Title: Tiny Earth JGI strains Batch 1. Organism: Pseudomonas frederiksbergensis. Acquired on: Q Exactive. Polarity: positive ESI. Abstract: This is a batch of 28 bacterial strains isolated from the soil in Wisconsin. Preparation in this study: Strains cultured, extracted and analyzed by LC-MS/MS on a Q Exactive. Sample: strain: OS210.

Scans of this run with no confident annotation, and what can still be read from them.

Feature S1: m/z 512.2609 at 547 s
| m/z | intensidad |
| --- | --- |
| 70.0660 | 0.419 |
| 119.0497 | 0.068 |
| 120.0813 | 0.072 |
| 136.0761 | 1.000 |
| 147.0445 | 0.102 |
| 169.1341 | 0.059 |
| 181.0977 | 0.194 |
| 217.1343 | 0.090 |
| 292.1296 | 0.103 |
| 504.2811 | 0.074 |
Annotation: Fragments with one fitting formula: 169.1341 C9H17N2O+, 136.0761 C8H10NO+, 120.0813 C8H10N+. No formula scored well. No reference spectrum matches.

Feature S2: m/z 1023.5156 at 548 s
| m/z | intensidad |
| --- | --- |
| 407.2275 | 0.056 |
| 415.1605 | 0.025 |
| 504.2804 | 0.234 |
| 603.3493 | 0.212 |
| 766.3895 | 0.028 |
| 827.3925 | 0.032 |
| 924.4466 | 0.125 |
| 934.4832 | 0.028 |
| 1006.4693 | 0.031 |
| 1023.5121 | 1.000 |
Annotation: Tentatively CC(C)CC(NC(=O)C(NC(=O)C1CCCN1C(=O)C(CCC(=O)O)NC(=O)C(CCC(N)=O)NC(=O)C(N)Cc1ccc(O)cc1)C(C)C)C(=O)NCC(=O)N1CCCC1C(=O)NC(C(=O)O)C(C)C or a related isomer (C47H72N10O14, [M+Na]+). Another ion of the same compound would help confirm this. (p = 0.69).
Peaks: 924.4466 C42H63N9NaO13+ loss of C5H9NO; 1023.5121 C47H72N10NaO14+ precursor

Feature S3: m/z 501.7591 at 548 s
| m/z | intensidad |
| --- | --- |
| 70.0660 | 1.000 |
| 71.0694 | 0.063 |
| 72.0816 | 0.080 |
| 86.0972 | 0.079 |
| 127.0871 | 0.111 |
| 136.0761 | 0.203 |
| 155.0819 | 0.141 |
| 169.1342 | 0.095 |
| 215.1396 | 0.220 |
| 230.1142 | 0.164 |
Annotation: Fragments with one fitting formula: 169.1342 C9H17N2O+, 155.0819 C7H11N2O2+, 136.0761 C8H10NO+, 127.0871 C6H11N2O+, 86.0972 C5H12N+. No formula scored well. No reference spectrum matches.

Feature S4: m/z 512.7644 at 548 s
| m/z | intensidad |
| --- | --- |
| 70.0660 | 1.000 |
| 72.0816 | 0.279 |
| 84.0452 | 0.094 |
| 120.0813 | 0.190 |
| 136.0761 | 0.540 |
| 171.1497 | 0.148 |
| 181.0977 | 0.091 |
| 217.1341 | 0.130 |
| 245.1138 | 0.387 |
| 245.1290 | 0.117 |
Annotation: Fragments with one fitting formula: 171.1497 C9H19N2O+, 136.0761 C8H10NO+, 120.0813 C8H10N+, 84.0452 C4H6NO+. No formula scored well. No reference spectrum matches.

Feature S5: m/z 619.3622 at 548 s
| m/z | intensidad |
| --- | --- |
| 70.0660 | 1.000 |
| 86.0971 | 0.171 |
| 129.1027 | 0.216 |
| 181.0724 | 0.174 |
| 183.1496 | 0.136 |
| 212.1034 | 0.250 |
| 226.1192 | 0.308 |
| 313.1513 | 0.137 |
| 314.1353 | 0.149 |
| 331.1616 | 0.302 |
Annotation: Fragments with one fitting formula: 129.1027 C6H13N2O+, 86.0971 C5H12N+. No formula scored well. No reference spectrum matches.

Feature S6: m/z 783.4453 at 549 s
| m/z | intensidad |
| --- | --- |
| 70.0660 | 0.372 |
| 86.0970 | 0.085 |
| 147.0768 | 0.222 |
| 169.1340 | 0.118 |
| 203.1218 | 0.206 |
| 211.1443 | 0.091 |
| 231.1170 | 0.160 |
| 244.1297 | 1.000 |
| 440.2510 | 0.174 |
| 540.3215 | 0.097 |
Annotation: Likely formula C36H62N8O9S ([M+H]+, ion C36H63N8O9S+). (p = 0.72).
Peaks: 70.0660 C4H8N+; 86.0970 C5H12N+; 147.0768 C5H11N2O3+; 169.1340 C9H17N2O+; 203.1218 C9H19N2OS+; 211.1443 C11H19N2O2+; 244.1297 C10H18N3O4+

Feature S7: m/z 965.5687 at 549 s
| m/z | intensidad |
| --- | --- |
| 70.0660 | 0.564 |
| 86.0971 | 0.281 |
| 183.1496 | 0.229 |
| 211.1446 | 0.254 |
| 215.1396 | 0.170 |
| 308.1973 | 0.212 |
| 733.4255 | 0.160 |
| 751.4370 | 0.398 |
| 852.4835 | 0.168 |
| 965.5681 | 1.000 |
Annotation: Tentatively CCC(C)C(N)C(=O)N1CCCC1C(=O)N1CCCC1C(=O)NC(CC(C)C)C(=O)NC(C(=O)NC(CCC(N)=O)C(=O)NC(C(=O)N1CCCC1C(=O)NC(C(=O)O)C(C)C)C(C)O)C(C)O or a related isomer (C45H76N10O13, [M+H]+). (p = 0.52).
Peaks: 70.0660 C4H8N+; 86.0971 C5H12N+; 183.1496 C10H19N2O+; 211.1446 C11H19N2O2+; 215.1396 C10H19N2O3+; 308.1973 C16H26N3O3+; 751.4370 C35H59N8O10+; 852.4835 C39H66N9O12+; 965.5681 C45H77N10O13+ precursor

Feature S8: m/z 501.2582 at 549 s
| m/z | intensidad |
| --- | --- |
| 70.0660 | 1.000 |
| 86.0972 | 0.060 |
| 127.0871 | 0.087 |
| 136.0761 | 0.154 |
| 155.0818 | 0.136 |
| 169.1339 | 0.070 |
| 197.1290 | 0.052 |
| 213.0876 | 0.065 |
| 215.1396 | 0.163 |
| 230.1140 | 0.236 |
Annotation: Fragments with one fitting formula: 169.1339 C9H17N2O+, 155.0818 C7H11N2O2+, 136.0761 C8H10NO+, 127.0871 C6H11N2O+, 86.0972 C5H12N+. No formula scored well. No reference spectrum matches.

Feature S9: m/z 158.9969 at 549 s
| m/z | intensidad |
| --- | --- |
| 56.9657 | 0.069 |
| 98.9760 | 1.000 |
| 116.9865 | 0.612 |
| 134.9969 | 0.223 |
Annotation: Likely inorganic or metal-containing ion. (p = 0.80)

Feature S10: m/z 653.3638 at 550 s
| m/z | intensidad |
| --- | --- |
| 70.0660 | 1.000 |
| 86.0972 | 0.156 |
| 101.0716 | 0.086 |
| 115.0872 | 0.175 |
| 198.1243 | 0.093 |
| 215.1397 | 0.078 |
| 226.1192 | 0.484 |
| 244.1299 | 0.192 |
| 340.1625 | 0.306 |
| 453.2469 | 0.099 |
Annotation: Likely formula C29H48N8O9 ([M+H]+, ion C29H49N8O9+). (p = 0.80).
Peaks: 70.0660 C4H8N+; 86.0972 C5H12N+; 101.0716 C4H9N2O+; 115.0872 C5H11N2O+; 198.1243 C9H16N3O2+; 215.1397 C10H19N2O3+; 226.1192 C10H16N3O3+; 244.1299 C10H18N3O4+; 340.1625 C14H22N5O5+; 453.2469 C20H33N6O6+

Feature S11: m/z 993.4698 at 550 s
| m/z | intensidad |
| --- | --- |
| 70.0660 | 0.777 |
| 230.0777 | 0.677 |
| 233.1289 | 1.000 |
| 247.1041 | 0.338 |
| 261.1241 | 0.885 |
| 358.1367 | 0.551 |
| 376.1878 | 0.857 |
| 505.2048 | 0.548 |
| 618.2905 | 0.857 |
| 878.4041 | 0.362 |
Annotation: Likely formula C47H64N10O14 ([M+H]+, ion C47H65N10O14+). (p = 0.73).
Peaks: 70.0660 C4H8N+; 230.0777 C8H12N3O5+; 233.1289 C13H17N2O2+; 247.1041 C8H15N4O5+; 261.1241 C14H17N2O3+; 376.1878 C19H26N3O5+

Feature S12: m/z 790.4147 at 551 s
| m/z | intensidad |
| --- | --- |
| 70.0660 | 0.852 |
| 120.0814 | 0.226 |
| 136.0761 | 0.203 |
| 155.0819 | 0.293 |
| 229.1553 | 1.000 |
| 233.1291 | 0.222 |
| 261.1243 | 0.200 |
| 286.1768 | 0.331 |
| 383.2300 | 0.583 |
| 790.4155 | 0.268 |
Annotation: Likely CCC(C)C(NC(=O)C1CCCN1C(=O)CNC(=O)C1CCCN1C(=O)C(Cc1ccccc1)NC(=O)C1CCCN1C(=O)C(N)Cc1ccc(O)cc1)C(=O)O or a close isomer (C41H55N7O9, [M+H]+). (p = 0.72).
Peaks: 70.0660 C4H8N+; 120.0814 C8H10N+; 136.0761 C8H10NO+; 155.0819 C7H11N2O2+; 229.1553 C11H21N2O3+; 233.1291 C13H17N2O2+; 261.1243 C14H17N2O3+; 286.1768 C13H24N3O4+; 790.4155 C41H56N7O9+ precursor
Candidates for C41H55N7O9 [M+H]+, with the chance of each: CCC(C)C(NC(=O)C1CCCN1C(=O)CNC(=O)C1CCCN1C(=O)C(Cc1ccccc1)NC(=O)C1CCCN1C(=O)C(N)Cc1ccc(O)cc1)C(=O)O: 0.72; other: 0.28

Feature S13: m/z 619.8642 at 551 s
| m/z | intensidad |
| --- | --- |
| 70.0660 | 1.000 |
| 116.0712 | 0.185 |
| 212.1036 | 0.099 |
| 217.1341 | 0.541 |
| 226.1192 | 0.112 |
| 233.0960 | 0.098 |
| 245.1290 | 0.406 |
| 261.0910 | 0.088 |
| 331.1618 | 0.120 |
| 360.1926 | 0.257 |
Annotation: Fragments with one fitting formula: 116.0712 C5H10NO2+. No formula scored well. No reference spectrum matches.

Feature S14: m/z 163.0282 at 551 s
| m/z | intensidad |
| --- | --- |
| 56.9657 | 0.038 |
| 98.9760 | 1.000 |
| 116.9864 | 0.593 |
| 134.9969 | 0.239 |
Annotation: Likely inorganic or metal-containing ion. (p = 0.80)

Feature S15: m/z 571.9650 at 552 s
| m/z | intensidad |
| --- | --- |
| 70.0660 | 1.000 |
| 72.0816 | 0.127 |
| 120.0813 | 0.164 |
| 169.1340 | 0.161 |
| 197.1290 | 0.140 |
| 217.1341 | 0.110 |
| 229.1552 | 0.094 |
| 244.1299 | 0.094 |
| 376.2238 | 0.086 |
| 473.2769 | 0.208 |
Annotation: Fragments with one fitting formula: 169.1340 C9H17N2O+, 120.0813 C8H10N+. No formula scored well. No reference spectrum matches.
